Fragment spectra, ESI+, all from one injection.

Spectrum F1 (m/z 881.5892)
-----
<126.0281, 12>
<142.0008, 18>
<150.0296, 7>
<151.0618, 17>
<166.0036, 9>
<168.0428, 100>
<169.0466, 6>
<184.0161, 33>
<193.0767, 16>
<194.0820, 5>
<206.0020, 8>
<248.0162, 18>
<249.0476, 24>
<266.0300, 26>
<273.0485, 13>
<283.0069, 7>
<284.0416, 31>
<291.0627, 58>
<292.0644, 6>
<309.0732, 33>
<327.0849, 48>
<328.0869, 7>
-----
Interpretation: Fragments with one fitting formula: 151.0618 C6H7N4O+, 150.0296 C6H4N3O2+. Retention 393 s.

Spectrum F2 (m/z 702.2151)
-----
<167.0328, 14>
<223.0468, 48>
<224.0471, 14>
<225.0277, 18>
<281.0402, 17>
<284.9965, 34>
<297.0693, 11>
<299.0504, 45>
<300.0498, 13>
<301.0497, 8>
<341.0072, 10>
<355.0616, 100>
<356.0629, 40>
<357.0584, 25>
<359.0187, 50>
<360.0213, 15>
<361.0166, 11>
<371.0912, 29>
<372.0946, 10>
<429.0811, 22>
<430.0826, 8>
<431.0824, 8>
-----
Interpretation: Tentative formulas, best first: C32H36N3O15+ 0.30. Retention 416 s.

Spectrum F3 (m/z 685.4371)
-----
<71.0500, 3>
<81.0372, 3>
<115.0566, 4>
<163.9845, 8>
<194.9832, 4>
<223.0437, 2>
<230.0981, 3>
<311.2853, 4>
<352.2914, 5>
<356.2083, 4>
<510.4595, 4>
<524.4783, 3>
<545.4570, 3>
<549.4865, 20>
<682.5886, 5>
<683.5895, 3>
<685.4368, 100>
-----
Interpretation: The ion is C42H63NaO4P+. This ion alone may not settle the call. Retention 420 s.

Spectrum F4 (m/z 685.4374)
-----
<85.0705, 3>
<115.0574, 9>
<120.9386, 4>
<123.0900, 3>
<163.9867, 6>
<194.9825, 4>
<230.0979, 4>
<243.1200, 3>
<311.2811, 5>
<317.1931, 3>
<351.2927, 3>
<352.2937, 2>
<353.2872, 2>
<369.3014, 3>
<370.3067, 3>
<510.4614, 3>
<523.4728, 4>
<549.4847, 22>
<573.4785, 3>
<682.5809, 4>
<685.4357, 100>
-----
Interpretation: The ion is C42H63NaO4P+. This ion alone may not settle the call. Retention 422 s.

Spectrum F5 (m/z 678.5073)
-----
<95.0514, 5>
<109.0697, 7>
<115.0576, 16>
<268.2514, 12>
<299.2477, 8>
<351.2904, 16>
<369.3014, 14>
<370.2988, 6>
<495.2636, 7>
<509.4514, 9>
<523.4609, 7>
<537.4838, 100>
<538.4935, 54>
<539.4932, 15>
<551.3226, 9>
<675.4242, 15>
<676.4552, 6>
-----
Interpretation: The ion is C36H73NO8P+. A better scan would help confirm this. Retention 424 s.

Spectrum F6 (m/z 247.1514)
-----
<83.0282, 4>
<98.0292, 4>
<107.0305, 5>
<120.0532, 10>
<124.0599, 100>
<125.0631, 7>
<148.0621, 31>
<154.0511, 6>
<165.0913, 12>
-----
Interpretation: Not annotated. Retention 425 s.

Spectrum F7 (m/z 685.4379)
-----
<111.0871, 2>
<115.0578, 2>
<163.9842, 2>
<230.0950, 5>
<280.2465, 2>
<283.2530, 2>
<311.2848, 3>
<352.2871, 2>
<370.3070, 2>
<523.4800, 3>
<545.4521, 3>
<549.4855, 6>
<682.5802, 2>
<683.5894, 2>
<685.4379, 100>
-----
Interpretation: Best ion formula, uncertain: C37H67O7P2+. A better scan would help confirm this. Retention 425 s.

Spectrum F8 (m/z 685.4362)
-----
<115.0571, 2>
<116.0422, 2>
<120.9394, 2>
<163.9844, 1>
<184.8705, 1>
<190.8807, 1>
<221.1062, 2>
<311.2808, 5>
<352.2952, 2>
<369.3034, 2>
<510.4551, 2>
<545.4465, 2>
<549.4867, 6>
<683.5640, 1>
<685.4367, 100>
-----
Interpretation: Best ion formula, uncertain: C37H67O7P2+. A better scan would help confirm this. Retention 427 s.

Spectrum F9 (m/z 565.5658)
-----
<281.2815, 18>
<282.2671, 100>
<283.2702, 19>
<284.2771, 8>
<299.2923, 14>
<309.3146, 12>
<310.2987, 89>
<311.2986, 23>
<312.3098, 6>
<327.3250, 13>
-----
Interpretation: Tentative formulas, best first: C36H73N2O2+ 0.11. Retention 428 s.

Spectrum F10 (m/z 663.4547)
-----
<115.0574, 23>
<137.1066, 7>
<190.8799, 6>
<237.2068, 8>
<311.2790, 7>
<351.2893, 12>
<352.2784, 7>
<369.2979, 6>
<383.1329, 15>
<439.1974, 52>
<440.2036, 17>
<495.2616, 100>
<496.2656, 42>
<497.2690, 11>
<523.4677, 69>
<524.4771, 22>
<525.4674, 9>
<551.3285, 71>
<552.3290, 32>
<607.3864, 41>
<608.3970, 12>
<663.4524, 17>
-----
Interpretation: The ion is C42H64O4P+. A better scan would help confirm this. Some main peaks are unassigned, so the spectrum may be mixed. Retention 429 s.

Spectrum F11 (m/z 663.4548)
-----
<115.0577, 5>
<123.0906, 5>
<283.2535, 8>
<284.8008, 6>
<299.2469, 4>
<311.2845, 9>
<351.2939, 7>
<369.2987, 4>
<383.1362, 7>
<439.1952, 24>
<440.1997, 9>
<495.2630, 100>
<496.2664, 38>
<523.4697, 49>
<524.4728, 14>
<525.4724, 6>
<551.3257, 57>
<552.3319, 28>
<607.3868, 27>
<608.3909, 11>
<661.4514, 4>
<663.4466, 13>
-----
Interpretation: Tentatively Tris(2,4-di-tert-butylphenyl)phosphate, CC(C)(C)c1ccc(OP(=O)(Oc2ccc(C(C)(C)C)cc2C(C)(C)C)Oc2ccc(C(C)(C)C)cc2C(C)(C)C)c(C(C)(C)C)c1 (C42H63O4P, [M+H]+). Retention 430 s.

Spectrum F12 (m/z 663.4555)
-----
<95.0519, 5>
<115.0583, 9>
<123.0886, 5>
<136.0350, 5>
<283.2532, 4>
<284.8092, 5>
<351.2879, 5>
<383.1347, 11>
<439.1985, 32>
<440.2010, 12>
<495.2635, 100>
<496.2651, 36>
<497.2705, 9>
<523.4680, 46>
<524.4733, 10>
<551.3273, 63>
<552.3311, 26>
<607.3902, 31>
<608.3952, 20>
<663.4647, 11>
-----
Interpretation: The ion is C42H64O4P+. A better scan would help confirm this. Retention 432 s.

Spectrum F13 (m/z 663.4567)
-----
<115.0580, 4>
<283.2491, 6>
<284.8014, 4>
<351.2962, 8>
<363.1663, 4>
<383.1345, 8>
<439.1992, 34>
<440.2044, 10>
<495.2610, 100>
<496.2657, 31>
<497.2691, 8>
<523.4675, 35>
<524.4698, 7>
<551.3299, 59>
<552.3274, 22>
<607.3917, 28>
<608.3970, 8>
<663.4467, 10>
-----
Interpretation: The ion is C42H64O4P+. A better scan would help confirm this. Retention 434 s.

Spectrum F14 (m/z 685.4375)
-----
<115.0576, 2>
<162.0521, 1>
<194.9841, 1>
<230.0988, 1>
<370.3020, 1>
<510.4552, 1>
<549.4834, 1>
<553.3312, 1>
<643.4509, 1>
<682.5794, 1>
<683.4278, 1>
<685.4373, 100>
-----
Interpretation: Best ion formula, uncertain: C37H67O7P2+. A better scan would help confirm this. Retention 439 s.

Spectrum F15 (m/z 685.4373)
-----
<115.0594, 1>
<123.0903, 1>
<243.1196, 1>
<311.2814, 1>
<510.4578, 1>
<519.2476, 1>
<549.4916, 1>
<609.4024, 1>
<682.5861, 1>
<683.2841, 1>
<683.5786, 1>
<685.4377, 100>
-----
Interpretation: Best ion formula, uncertain: C37H67O7P2+. A better scan would help confirm this. Retention 441 s.

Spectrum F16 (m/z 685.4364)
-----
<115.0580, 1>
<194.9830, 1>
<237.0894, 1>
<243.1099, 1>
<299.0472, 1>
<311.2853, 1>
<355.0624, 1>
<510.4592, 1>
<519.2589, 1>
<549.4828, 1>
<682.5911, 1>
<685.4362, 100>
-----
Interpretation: The ion is C42H63NaO4P+. This ion alone may not settle the call. Retention 444 s.

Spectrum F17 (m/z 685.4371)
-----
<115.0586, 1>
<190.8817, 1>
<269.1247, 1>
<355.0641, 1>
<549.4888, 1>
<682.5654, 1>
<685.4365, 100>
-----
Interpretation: The ion is C42H63NaO4P+. This ion alone may not settle the call. Retention 446 s.

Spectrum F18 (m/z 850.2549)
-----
<149.0206, 7>
<167.0326, 6>
<223.0465, 27>
<281.0396, 8>
<284.9976, 14>
<297.0685, 9>
<299.0501, 33>
<300.0476, 9>
<341.0063, 10>
<355.0612, 100>
<356.0607, 31> = C14H14NO10+
<357.0584, 20>
<358.0550, 6> = C17H12NO8+
<359.0207, 28>
<360.0190, 9> = C12H10NO12+
<371.0924, 30> = C23H15O5+
<372.0934, 11>
<373.0868, 12>
<429.0835, 24> = C24H15NO7+•
<430.0823, 7> = C13H20NO15+
<431.0779, 8>
<445.1128, 9> = C22H21O10+
-----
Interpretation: Best ion formula, uncertain: C42H44NO18+. This ion alone may not settle the call. Retention 456 s.

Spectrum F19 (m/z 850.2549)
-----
<149.0205, 6>
<167.0319, 7>
<223.0469, 25> = C10H9NO5+•
<225.0266, 9>
<284.9955, 20> = C6H7NO12+•
<297.0707, 9>
<299.0500, 27>
<300.0495, 9> = C15H10NO6+
<341.0081, 12>
<355.0610, 100>
<356.0612, 33> = C14H14NO10+
<357.0585, 22>
<359.0201, 35>
<360.0211, 14>
<361.0178, 9> = C16H9O10+
<371.0922, 36> = C23H15O5+
<372.0945, 12>
<373.0818, 8>
<429.0820, 26> = C21H17O10+
<430.0845, 8>
<445.1149, 12> = C25H19NO7+•
<446.1130, 6> = C14H24NO15+
-----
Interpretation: Best ion formula, uncertain: C42H44NO18+. This ion alone may not settle the call. Retention 460 s.

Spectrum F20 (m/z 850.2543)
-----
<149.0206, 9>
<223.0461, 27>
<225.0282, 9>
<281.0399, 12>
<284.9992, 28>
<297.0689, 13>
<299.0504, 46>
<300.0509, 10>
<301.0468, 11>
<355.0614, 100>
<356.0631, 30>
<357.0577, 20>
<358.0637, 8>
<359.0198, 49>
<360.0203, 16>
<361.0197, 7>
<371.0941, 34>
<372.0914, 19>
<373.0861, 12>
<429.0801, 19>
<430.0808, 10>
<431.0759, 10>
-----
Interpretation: Best ion formula, uncertain: C42H44NO18+. This ion alone may not settle the call. Retention 461 s.

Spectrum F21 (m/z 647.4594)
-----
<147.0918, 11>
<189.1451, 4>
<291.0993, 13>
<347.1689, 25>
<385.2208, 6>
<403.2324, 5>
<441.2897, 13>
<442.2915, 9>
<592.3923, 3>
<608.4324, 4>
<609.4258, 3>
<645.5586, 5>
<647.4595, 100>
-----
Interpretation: Best ion formula, uncertain: C42H64O3P+. The call may need more than this one scan. Retention 471 s.

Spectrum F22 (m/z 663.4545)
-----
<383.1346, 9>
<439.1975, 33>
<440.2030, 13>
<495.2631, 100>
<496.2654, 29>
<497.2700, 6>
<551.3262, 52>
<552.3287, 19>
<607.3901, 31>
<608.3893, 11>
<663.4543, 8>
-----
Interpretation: The ion is C42H64O4P+. A better scan would help confirm this. Retention 497 s.

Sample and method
Species named by the depositors: Skin microbe isolates
Acquired on: impact HD
Medium: TSB
Material: culture extract of skin isolate
Extract: SPE HLB, 100% MeOH elution
Setting: human skin isolate
Dataset: Human Skin Microbiome Isolates
Tags: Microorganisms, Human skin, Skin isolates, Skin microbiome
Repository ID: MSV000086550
